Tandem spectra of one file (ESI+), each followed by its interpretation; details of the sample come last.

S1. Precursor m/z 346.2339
86.097,"21" <C5H12N+>
101.071,"13" <C4H9N2O+>
142.123,"4" <C8H16NO+>
143.118,"5" <C7H15N2O+>
187.144,"100" <C9H19N2O2+>
215.139,"25" <C10H19N2O3+>
Result: [M+H]+ of C16H31N3O5; a weak lead is Thr-Ile-Leu, CCC(C)C(NC(=O)C(N)C(C)O)C(=O)NC(CC(C)C)C(=O)O or something close to it. (p = 0.51). RT = 2.2 min.
Possible structures for C16H31N3O5 [M+H]+ (probability): Thr-Ile-Leu, CCC(C)C(NC(=O)C(N)C(C)O)C(=O)NC(CC(C)C)C(=O)O, p=9%; Thr-Ile-Ile, CCC(C)C(NC(=O)C(NC(=O)C(N)C(C)O)C(C)CC)C(=O)O, p=5%; Thr-Leu-Leu, CC(C)CC(NC(=O)C(CC(C)C)NC(=O)C(N)C(C)O)C(=O)O, p=5%; Thr-Leu-Ile, CCC(C)C(NC(=O)C(CC(C)C)NC(=O)C(N)C(C)O)C(=O)O, p=4%; something else, p=77%

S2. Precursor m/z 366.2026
86.097,"88" <C5H12N+>
120.081,"13" <C8H10N+>
136.076,"19" <C8H10NO+>
157.134,"100" <C8H17N2O+>
165.055,"12" <C9H9O3+>
182.081,"26" <C9H12NO3+>
185.129,"33" <C9H17N2O2+>
233.165,"6" <C14H21N2O+>
295.165,"4" <C15H23N2O4+>
366.201,"9" <C18H28N3O5+ precursor>
Result: [M+H]+ of C18H27N3O5; a weak lead is Ala-Ile-Tyr, CCC(C)C(NC(=O)C(C)N)C(=O)NC(Cc1ccc(O)cc1)C(=O)O or something close to it. Class: Polypeptides. (p = 0.52). RT = 2.0 min.
Possible structures for C18H27N3O5 [M+H]+ (probability): Ile-Ala-Tyr, CCC(C)C(N)C(=O)NC(C)C(=O)NC(Cc1ccc(O)cc1)C(=O)O, p=17%; Ala-Ile-Tyr, CCC(C)C(NC(=O)C(C)N)C(=O)NC(Cc1ccc(O)cc1)C(=O)O, p=10%; Leu-Ala-Tyr, CC(C)CC(N)C(=O)NC(C)C(=O)NC(Cc1ccc(O)cc1)C(=O)O, p=6%; something else, p=67%

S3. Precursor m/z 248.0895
115.036,"3" <C3H8NaO3+>
116.108,"2"
125.071,"3"
144.102,"19" <C7H14NO2+>
156.042,"15" <C8H7NNaO+>
167.107,"3" <C10H15O2+>
189.054,"2" <C11H9O3+>
203.038,"2"
224.927,"4"
248.090,"100" <C11H15NNaO4+ precursor>
Result: Likely formula C11H15NO4 ([M+Na]+, ion C11H15NNaO4+). (p = 0.85). RT = 1.3 min

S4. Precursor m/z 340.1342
213.066,"7" <C12H9N2O2+>
214.074,"16" <C12H10N2O2+•>
247.017,"7"
262.041,"25" <C12H10N2O3S+•>
263.048,"12" <C12H11N2O3S+>
277.064,"43" <C13H13N2O3S+>
280.051,"24" <C12H12N2O4S+•>
295.074,"100" <C13H15N2O4S+>
299.091,"20"
317.102,"9"
Result: Best ion formula, uncertain: C15H22N3O4S+. (p = 0.51). RT = 1.7 min

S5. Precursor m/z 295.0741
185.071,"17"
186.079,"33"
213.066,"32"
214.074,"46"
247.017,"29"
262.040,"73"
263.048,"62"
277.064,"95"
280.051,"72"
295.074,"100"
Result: Precursor loses H2O to 277.064, CH4O to 263.048. Formula candidates: C13H15N2O4S+ 0.49. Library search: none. RT = 2.0 min

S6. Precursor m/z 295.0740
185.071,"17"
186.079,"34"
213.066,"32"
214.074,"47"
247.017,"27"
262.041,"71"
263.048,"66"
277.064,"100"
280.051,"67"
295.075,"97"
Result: Precursor loses H2O to 277.064, CH4O to 263.048. Formula candidates: C13H15N2O4S+ 0.52. The first would be C13H14N2O4S as [M+H]+. If C13H15N2O4S+: fragments: 277.064 C13H13N2O3S+, 263.048 C12H11N2O3S+, 247.017 C11H7N2O3S+, 213.066 C12H9N2O2+, 185.071 C11H9N2O+. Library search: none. RT = 2.3 min

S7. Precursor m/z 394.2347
86.097,"77" <C5H12N+>
136.076,"9" <C8H10NO+>
165.055,"6" <C9H9O3+>
182.081,"13" <C9H12NO3+>
185.165,"100" <C10H21N2O+>
213.160,"40" <C11H21N2O2+>
265.064,"9"
281.150,"6" <C14H21N2O4+>
394.235,"7" <C20H32N3O5+ precursor>
Result: Best ion formula, uncertain: C20H32N3O5+. This scan alone may not settle the call. (p = 0.61). RT = 2.1 min.
Possible structures for C20H31N3O5 [M+H]+ (probability): Ile-Tyr-Val, CCC(C)C(N)C(=O)NC(Cc1ccc(O)cc1)C(=O)NC(C(=O)O)C(C)C, p=15%; Tyr-Ile-Val, CCC(C)C(NC(=O)C(N)Cc1ccc(O)cc1)C(=O)NC(C(=O)O)C(C)C, p=3%; Leu-Tyr-Val, CC(C)CC(N)C(=O)NC(Cc1ccc(O)cc1)C(=O)NC(C(=O)O)C(C)C, p=3%; something else, p=79%

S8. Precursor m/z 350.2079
86.097,"47" <C5H12N+>
120.081,"100" <C8H10N+>
203.139,"10" <C9H19N2O3+>
233.165,"62" <C14H21N2O+>
261.160,"18" <C15H21N2O2+>
Result: [M+H]+ of C18H27N3O4; a weak lead is Phe-Ile-Ala, CCC(C)C(NC(=O)C(N)Cc1ccccc1)C(=O)NC(C)C(=O)O or something close to it. (p = 0.52). RT = 2.1 min.
Possible structures for C18H27N3O4 [M+H]+ (probability): Phe-Ile-Ala, CCC(C)C(NC(=O)C(N)Cc1ccccc1)C(=O)NC(C)C(=O)O, p=7%; Leu-Phe-Ala, CC(C)CC(N)C(=O)NC(Cc1ccccc1)C(=O)NC(C)C(=O)O, p=6%; Ile-Phe-Ala, CCC(C)C(N)C(=O)NC(Cc1ccccc1)C(=O)NC(C)C(=O)O, p=4%; Phe-Ala-Ile, CCC(C)C(NC(=O)C(C)NC(=O)C(N)Cc1ccccc1)C(=O)O, p=3%; something else, p=80%

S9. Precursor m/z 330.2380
86.097,"87" <C5H12N+>
124.087,"5" <C6H10N3+>
126.091,"5" <C7H12NO+>
154.086,"7" <C8H12NO2+>
172.097,"13" <C8H14NO3+>
185.165,"100" <C10H21N2O+>
207.124,"5"
213.160,"34" <C11H21N2O2+>
231.170,"9" <C11H23N2O3+>
242.101,"4"
Result: [M+H]+ of C16H31N3O4; a weak lead is Ile-Val-Val, CCC(C)C(N)C(=O)NC(C(=O)NC(C(=O)O)C(C)C)C(C)C or something close to it. (p = 0.52). RT = 1.9 min.
Possible structures for C16H31N3O4 [M+H]+ (probability): Ile-Val-Val, CCC(C)C(N)C(=O)NC(C(=O)NC(C(=O)O)C(C)C)C(C)C, p=22%; Leu-Val-Val, CC(C)CC(N)C(=O)NC(C(=O)NC(C(=O)O)C(C)C)C(C)C, p=19%; Val-Leu-Val, CC(C)CC(NC(=O)C(N)C(C)C)C(=O)NC(C(=O)O)C(C)C, p=3%; something else, p=56%

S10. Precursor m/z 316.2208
86.097,"78" <C5H12N+>
132.102,"7" <C6H14NO2+>
157.134,"100" <C8H17N2O+>
185.129,"27" <C9H17N2O2+>
275.070,"6"
293.081,"9"
Result: Likely formula C15H29N3O4 ([M+H]+, ion C15H30N3O4+). (p = 0.72). RT = 2.2 min.
Possible structures for C15H29N3O4 [M+H]+ (probability): Leu-Ala-Leu, CC(C)CC(N)C(=O)NC(C)C(=O)NC(CC(C)C)C(=O)O, p=18%; Ala-Ile-Ile, CCC(C)C(NC(=O)C(NC(=O)C(C)N)C(C)CC)C(=O)O, p=5%; Ile-Ala-Ile, CCC(C)C(N)C(=O)NC(C)C(=O)NC(C(=O)O)C(C)CC, p=5%; Ile-Ala-Leu, CCC(C)C(N)C(=O)NC(C)C(=O)NC(CC(C)C)C(=O)O, p=4%; something else, p=68%

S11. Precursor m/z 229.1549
86.097,"51" <C5H12N+>
114.055,"7" <C5H8NO2+>
116.071,"100" <C5H10NO2+>
141.102,"7" <C7H13N2O+>
169.097,"4" <C8H13N2O2+>
170.118,"25" <C9H16NO2+>
187.144,"34" <C9H19N2O2+>
211.108,"10"
229.155,"36" <C11H21N2O3+ precursor>
Result: [M+H]+ of C11H20N2O3; a weak lead is H-Ile-Pro-OH, CCC(C)C(N)C(=O)N1CCCC1C(=O)O or something close to it. (p = 0.51). RT = 1.3 min.
Possible structures for C11H20N2O3 [M+H]+ (probability): H-Ile-Pro-OH, CCC(C)C(N)C(=O)N1CCCC1C(=O)O, p=17%; Leucylproline, CC(C)CC(N)C(=O)N1CCCC1C(=O)O, p=11%; something else, p=72%

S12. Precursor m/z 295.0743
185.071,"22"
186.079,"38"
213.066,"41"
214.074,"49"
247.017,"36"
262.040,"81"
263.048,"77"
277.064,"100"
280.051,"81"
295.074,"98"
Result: Precursor loses H2O to 277.064, CH4O to 263.048. Formula candidates: C13H15N2O4S+ 0.73. The first would be C13H14N2O4S as [M+H]+. If C13H15N2O4S+: main product ions: 277.064 C13H13N2O3S+, 263.048 C12H11N2O3S+, 247.017 C11H7N2O3S+, 213.066 C12H9N2O2+, 185.071 C11H9N2O+. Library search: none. RT = 1.6 min

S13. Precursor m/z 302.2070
75.056,"8" <C2H7N2O+>
86.097,"60" <C5H12N+>
132.102,"14" <C6H14NO2+>
143.118,"100" <C7H15N2O+>
171.113,"25" <C8H15N2O2+>
Result: [M+H]+ of C14H27N3O4; a weak lead is Gly-Leu-Ile, CCC(C)C(NC(=O)C(CC(C)C)NC(=O)CN)C(=O)O or something close to it. (p = 0.50). RT = 2.2 min.
Possible structures for C14H27N3O4 [M+H]+ (probability): Gly-Ile-Ile, CCC(C)C(NC(=O)C(NC(=O)CN)C(C)CC)C(=O)O, p=17%; Gly-Leu-Ile, CCC(C)C(NC(=O)C(CC(C)C)NC(=O)CN)C(=O)O, p=5%; Gly-Ile-Leu, CCC(C)C(NC(=O)CN)C(=O)NC(CC(C)C)C(=O)O, p=4%; something else, p=74%

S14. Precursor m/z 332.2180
86.097,"31" <C5H12N+>
87.055,"7" <C3H7N2O+>
128.107,"6" <C7H14NO+>
132.102,"6" <C6H14NO2+>
173.129,"100" <C8H17N2O2+>
201.123,"22" <C9H17N2O3+>
Result: [M+H]+ of C15H29N3O5; a weak lead is Ser-Ile-Leu, CCC(C)C(NC(=O)C(N)CO)C(=O)NC(CC(C)C)C(=O)O or something close to it. (p = 0.51). RT = 2.2 min.
Possible structures for C15H29N3O5 [M+H]+ (probability): Ser-Ile-Ile, CCC(C)C(NC(=O)C(NC(=O)C(N)CO)C(C)CC)C(=O)O, p=16%; Ser-Ile-Leu, CCC(C)C(NC(=O)C(N)CO)C(=O)NC(CC(C)C)C(=O)O, p=10%; Ser-Leu-Leu, CC(C)CC(NC(=O)C(CC(C)C)NC(=O)C(N)CO)C(=O)O, p=4%; Ser-Leu-Ile, CCC(C)C(NC(=O)C(CC(C)C)NC(=O)C(N)CO)C(=O)O, p=4%; something else, p=66%

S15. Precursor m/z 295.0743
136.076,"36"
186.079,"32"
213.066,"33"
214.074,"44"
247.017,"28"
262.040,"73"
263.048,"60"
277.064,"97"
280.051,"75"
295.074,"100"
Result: Precursor loses H2O to 277.064, CH4O to 263.048. Formula candidates: C13H15N2O4S+ 0.71. The first would be C13H14N2O4S as [M+H]+. If C13H15N2O4S+: fragments: 277.064 C13H13N2O3S+, 263.048 C12H11N2O3S+, 247.017 C11H7N2O3S+, 213.066 C12H9N2O2+, 136.076 C8H10NO+. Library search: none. RT = 1.8 min

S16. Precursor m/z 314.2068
86.097,"18" <C5H12N+>
98.096,"16" <C6H12N+>
112.112,"22" <C7H14N+>
116.071,"15" <C5H10NO2+>
155.118,"51" <C8H15N2O+>
169.134,"25" <C9H17N2O+>
171.149,"8" <C9H19N2O+>
197.128,"32" <C10H17N2O2+>
201.123,"100" <C9H17N2O3+>
314.207,"12" <C15H28N3O4+ precursor>
Result: Likely formula C15H27N3O4 ([M+H]+, ion C15H28N3O4+). (p = 0.79). RT = 2.1 min.
Possible structures for C15H27N3O4 [M+H]+ (probability): CC(C)CC(N)C(=O)N1CCC(C(=O)NC(C)C(=O)O)CC1, p=11%; something else, p=89%

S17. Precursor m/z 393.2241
150.092,"21" <C9H12NO+>
182.118,"17" <C10H16NO2+>
194.048,"44"
216.123,"24" <C10H18NO4+>
231.171,"14" <C11H23N2O3+>
309.180,"100" <C16H25N2O4+>
330.100,"26"
339.191,"31" <C17H27N2O5+>
357.203,"44" <C17H29N2O6+>
375.212,"23" <C17H31N2O7+>
Result: Best ion formula, uncertain: C17H33N2O8+. (p = 0.72). RT = 1.3 min

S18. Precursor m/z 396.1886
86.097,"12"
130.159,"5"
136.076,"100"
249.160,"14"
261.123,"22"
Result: Fragments with one fitting formula: 86.097 C5H12N+. Formula: undetermined. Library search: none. RT = 1.5 min

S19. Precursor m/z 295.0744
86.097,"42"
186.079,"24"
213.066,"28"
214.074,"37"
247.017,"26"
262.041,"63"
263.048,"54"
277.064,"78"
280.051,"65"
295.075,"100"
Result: Precursor loses H2O to 277.064, CH4O to 263.048. Formula candidates: C13H15N2O4S+ 0.81. The first would be C13H14N2O4S as [M+H]+. If C13H15N2O4S+: main product ions: 277.064 C13H13N2O3S+, 263.048 C12H11N2O3S+, 247.017 C11H7N2O3S+, 213.066 C12H9N2O2+. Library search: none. RT = 1.3 min

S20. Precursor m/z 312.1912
98.096,"8" <C6H12N+>
112.112,"10" <C7H14N+>
113.071,"4" <C5H9N2O+>
116.071,"26" <C5H10NO2+>
141.139,"5" <C8H17N2+>
153.102,"11" <C8H13N2O+>
169.134,"30" <C9H17N2O+>
197.129,"34" <C10H17N2O2+>
199.108,"100" <C9H15N2O3+>
312.192,"7" <C15H26N3O4+ precursor>
Result: Likely formula C15H25N3O4 ([M+H]+, ion C15H26N3O4+). (p = 0.87). RT = 1.4 min.
Possible structures for C15H25N3O4 [M+H]+ (probability): CC(C)CC1NC(C)N(CC(=O)N2CCCC2C(=O)O)C1=O (in silico), p=14%; CC=C(NC(=O)C(N)CC(C)C)C(=O)N1CCCC1C(=O)O (in silico), p=3%; something else, p=83%

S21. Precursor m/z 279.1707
86.097,"8" <C5H12N+>
120.081,"100" <C8H10N+>
149.024,"22" <C8H5O3+>
279.171,"13" <C15H23N2O3+ precursor>
Result: [M+H]+ of C15H22N2O3; a weak lead is H-Ile-Phe, CCC(C)C(N)C(=O)NC(Cc1ccccc1)C(=O)O or something close to it. Class: Carboxylic acids and derivatives. (p = 0.63). RT = 2.1 min.
Possible structures for C15H22N2O3 [M+H]+ (probability): H-Leu-Phe-OH, CC(C)CC(N)C(=O)NC(Cc1ccccc1)C(=O)O, p=12%; H-Phe-Leu-OH, CC(C)CC(NC(=O)C(N)Cc1ccccc1)C(=O)O, p=6%; H-Ile-Phe, CCC(C)C(N)C(=O)NC(Cc1ccccc1)C(=O)O, p=5%; Phenylalanylisoleucine, CCC(C)C(NC(=O)C(N)Cc1ccccc1)C(=O)O, p=3%; something else, p=74%

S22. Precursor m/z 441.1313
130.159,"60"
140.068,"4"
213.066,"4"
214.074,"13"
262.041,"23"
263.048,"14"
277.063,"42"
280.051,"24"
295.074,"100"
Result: Precursor loses C6H10O4 to 295.074. Fragments with one fitting formula: 130.159 C8H20N+. Formula: undetermined. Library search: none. RT = 1.5 min

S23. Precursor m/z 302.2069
86.097,"67" <C5H12N+>
157.134,"100" <C8H17N2O+>
185.129,"30" <C9H17N2O2+>
Result: [M+H]+ of C14H27N3O4; a weak lead is Ala-Ile-Val, CCC(C)C(NC(=O)C(C)N)C(=O)NC(C(=O)O)C(C)C or something close to it. (p = 0.58). RT = 1.7 min.
Possible structures for C14H27N3O4 [M+H]+ (probability): Ala-Ile-Val, CCC(C)C(NC(=O)C(C)N)C(=O)NC(C(=O)O)C(C)C, p=58%; Ala-Leu-Val, CC(C)CC(NC(=O)C(C)N)C(=O)NC(C(=O)O)C(C)C, p=6%; something else, p=36%

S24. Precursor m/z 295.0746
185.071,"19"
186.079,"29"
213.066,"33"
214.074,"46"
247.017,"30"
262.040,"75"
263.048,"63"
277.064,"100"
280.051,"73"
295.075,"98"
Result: Precursor loses H2O to 277.064, CH4O to 263.048. Formula candidates: C13H15N2O4S+ 0.84. The first would be C13H14N2O4S as [M+H]+. If C13H15N2O4S+: fragment formulas: 277.064 C13H13N2O3S+, 263.048 C12H11N2O3S+, 247.017 C11H7N2O3S+, 213.066 C12H9N2O2+, 185.071 C11H9N2O+. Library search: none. RT = 2.2 min

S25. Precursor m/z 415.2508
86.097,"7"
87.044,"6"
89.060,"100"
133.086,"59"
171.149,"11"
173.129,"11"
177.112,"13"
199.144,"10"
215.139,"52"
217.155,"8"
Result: Fragments with one fitting formula: 89.060 C4H9O2+, 87.044 C4H7O2+, 86.097 C5H12N+. Formula: undetermined. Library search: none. RT = 2.1 min

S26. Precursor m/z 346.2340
86.097,"17" <C5H12N+>
101.071,"12" <C4H9N2O+>
142.123,"6" <C8H16NO+>
143.118,"4" <C7H15N2O+>
187.144,"100" <C9H19N2O2+>
200.029,"5"
215.139,"22" <C10H19N2O3+>
Result: [M+H]+ of C16H31N3O5; a weak lead is Thr-Ile-Leu, CCC(C)C(NC(=O)C(N)C(C)O)C(=O)NC(CC(C)C)C(=O)O or something close to it. Class: Polypeptides. (p = 0.51). RT = 2.1 min.
Possible structures for C16H31N3O5 [M+H]+ (probability): Thr-Ile-Leu, CCC(C)C(NC(=O)C(N)C(C)O)C(=O)NC(CC(C)C)C(=O)O, p=9%; Thr-Ile-Ile, CCC(C)C(NC(=O)C(NC(=O)C(N)C(C)O)C(C)CC)C(=O)O, p=5%; Thr-Leu-Leu, CC(C)CC(NC(=O)C(CC(C)C)NC(=O)C(N)C(C)O)C(=O)O, p=5%; Thr-Leu-Ile, CCC(C)C(NC(=O)C(CC(C)C)NC(=O)C(N)C(C)O)C(=O)O, p=4%; something else, p=77%

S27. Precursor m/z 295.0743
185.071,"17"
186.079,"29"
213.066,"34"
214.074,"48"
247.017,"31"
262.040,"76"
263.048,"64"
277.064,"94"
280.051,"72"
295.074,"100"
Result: Precursor loses H2O to 277.064, CH4O to 263.048. Formula candidates: C13H15N2O4S+ 0.72. The first would be C13H14N2O4S as [M+H]+. If C13H15N2O4S+: fragment formulas: 277.064 C13H13N2O3S+, 263.048 C12H11N2O3S+, 247.017 C11H7N2O3S+, 213.066 C12H9N2O2+, 185.071 C11H9N2O+. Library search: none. RT = 1.9 min

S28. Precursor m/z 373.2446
86.097,"100" <C5H12N+>
131.118,"10" <C6H15N2O+>
132.102,"29" <C6H14NO2+>
196.145,"24" <C10H18N3O+>
197.128,"24" <C10H17N2O2+>
214.155,"12" <C10H20N3O2+>
224.139,"12" <C11H18N3O2+>
225.123,"8" <C11H17N2O3+>
242.150,"29" <C11H20N3O3+>
355.235,"17" <C17H31N4O4+>
Result: [M+H]+ of C17H32N4O5; a weak lead is Gln-Leu-Ile, CCC(C)C(NC(=O)C(CC(C)C)NC(=O)C(N)CCC(N)=O)C(=O)O or something close to it. (p = 0.51). RT = 2.3 min

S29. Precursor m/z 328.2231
86.097,"41" <C5H12N+>
89.060,"5"
116.071,"100" <C5H10NO2+>
185.165,"53" <C10H21N2O+>
213.160,"23" <C11H21N2O2+>
Result: [M+H]+ of C16H29N3O4; a weak lead is Leu-Val-Pro, CC(C)CC(N)C(=O)NC(C(=O)N1CCCC1C(=O)O)C(C)C or something close to it. (p = 0.52). RT = 1.8 min.
Possible structures for C16H29N3O4 [M+H]+ (probability): Ile-Val-Pro, CCC(C)C(N)C(=O)NC(C(=O)N1CCCC1C(=O)O)C(C)C, p=10%; Val-Ile-Pro, CCC(C)C(NC(=O)C(N)C(C)C)C(=O)N1CCCC1C(=O)O, p=8%; Leu-Val-Pro, CC(C)CC(N)C(=O)NC(C(=O)N1CCCC1C(=O)O)C(C)C, p=6%; Val-Leu-Pro, CC(C)CC(NC(=O)C(N)C(C)C)C(=O)N1CCCC1C(=O)O, p=4%; something else, p=72%

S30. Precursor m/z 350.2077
86.097,"83" <C5H12N+>
120.081,"100" <C8H10N+>
203.139,"5" <C9H19N2O3+>
233.165,"81" <C14H21N2O+>
237.123,"9" <C12H17N2O3+>
261.160,"19" <C15H21N2O2+>
Result: [M+H]+ of C18H27N3O4; a weak lead is Phe-Ile-Ala, CCC(C)C(NC(=O)C(N)Cc1ccccc1)C(=O)NC(C)C(=O)O or something close to it. Class: Polypeptides. (p = 0.52). RT = 2.0 min.
Possible structures for C18H27N3O4 [M+H]+ (probability): Phe-Ile-Ala, CCC(C)C(NC(=O)C(N)Cc1ccccc1)C(=O)NC(C)C(=O)O, p=7%; Leu-Phe-Ala, CC(C)CC(N)C(=O)NC(Cc1ccccc1)C(=O)NC(C)C(=O)O, p=6%; Ile-Phe-Ala, CCC(C)C(N)C(=O)NC(Cc1ccccc1)C(=O)NC(C)C(=O)O, p=4%; Phe-Ala-Ile, CCC(C)C(NC(=O)C(C)NC(=O)C(N)Cc1ccccc1)C(=O)O, p=3%; something else, p=80%

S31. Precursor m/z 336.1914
86.097,"46" <C5H12N+>
120.081,"100" <C8H10N+>
189.124,"10" <C8H17N2O3+>
233.165,"56" <C14H21N2O+>
261.160,"15" <C15H21N2O2+>
336.190,"8" <C17H26N3O4+ precursor>
Result: [M+H]+ of C17H25N3O4; a weak lead is Leu-Phe-Gly, CC(C)CC(N)C(=O)NC(Cc1ccccc1)C(=O)NCC(=O)O or something close to it. (p = 0.52). RT = 1.9 min.
Possible structures for C17H25N3O4 [M+H]+ (probability): Leu-Phe-Gly, CC(C)CC(N)C(=O)NC(Cc1ccccc1)C(=O)NCC(=O)O, p=38%; Ile-Phe-Gly, CCC(C)C(N)C(=O)NC(Cc1ccccc1)C(=O)NCC(=O)O, p=7%; something else, p=55%

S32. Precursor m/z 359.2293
86.097,"73" <C5H12N+>
132.102,"6" <C6H14NO2+>
141.102,"8" <C7H13N2O+>
155.118,"19" <C8H15N2O+>
166.086,"4" <C9H12NO2+>
183.113,"24" <C9H15N2O2+>
200.139,"100" <C9H18N3O2+>
228.135,"28" <C10H18N3O3+>
245.186,"6" <C12H25N2O3+>
325.175,"6"
Result: [M+H]+ of C16H30N4O5; a weak lead is Asn-Leu-Ile, CCC(C)C(NC(=O)C(CC(C)C)NC(=O)C(N)CC(N)=O)C(=O)O or something close to it. (p = 0.52). RT = 2.3 min

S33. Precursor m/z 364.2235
120.081,"100" <C8H10N+>
219.149,"62" <C13H19N2O+>
247.144,"24" <C14H19N2O2+>
265.154,"19" <C14H21N2O3+>
Result: [M+H]+ of C19H29N3O4; a weak lead is Val-Phe-Val, CC(C)C(N)C(=O)NC(Cc1ccccc1)C(=O)NC(C(=O)O)C(C)C or something close to it. (p = 0.50). RT = 2.2 min.
Possible structures for C19H29N3O4 [M+H]+ (probability): Val-Phe-Val, CC(C)C(N)C(=O)NC(Cc1ccccc1)C(=O)NC(C(=O)O)C(C)C, p=50%; Phe-Val-Val, CC(C)C(NC(=O)C(NC(=O)C(N)Cc1ccccc1)C(C)C)C(=O)O, p=6%; something else, p=44%

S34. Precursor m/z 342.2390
86.097,"80" <C5H12N+>
116.071,"100" <C5H10NO2+>
199.181,"52" <C11H23N2O+>
227.176,"21" <C12H23N2O2+>
Result: [M+H]+ of C17H31N3O4; a weak lead is Ile-Ile-Pro, CCC(C)C(N)C(=O)NC(C(=O)N1CCCC1C(=O)O)C(C)CC or something close to it. (p = 0.53). RT = 2.1 min.
Possible structures for C17H31N3O4 [M+H]+ (probability): Ile-Ile-Pro, CCC(C)C(N)C(=O)NC(C(=O)N1CCCC1C(=O)O)C(C)CC, p=25%; Ile-Leu-Pro, CCC(C)C(N)C(=O)NC(CC(C)C)C(=O)N1CCCC1C(=O)O, p=8%; Leu-Ile-Pro, CCC(C)C(NC(=O)C(N)CC(C)C)C(=O)N1CCCC1C(=O)O, p=5%; Leu-Leu-Pro, CC(C)CC(N)C(=O)NC(CC(C)C)C(=O)N1CCCC1C(=O)O, p=5%; something else, p=57%

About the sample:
Organism or sample type: Amycolatopsis
Acquired on: Q-Exactive
Study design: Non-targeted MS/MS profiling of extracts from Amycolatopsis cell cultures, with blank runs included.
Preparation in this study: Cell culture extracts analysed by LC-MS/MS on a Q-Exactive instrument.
Sample metadata: method: Q-Exactive LC-MS/MS; material: cell culture extract
Study: Amycolatopsis Extracts
Accession: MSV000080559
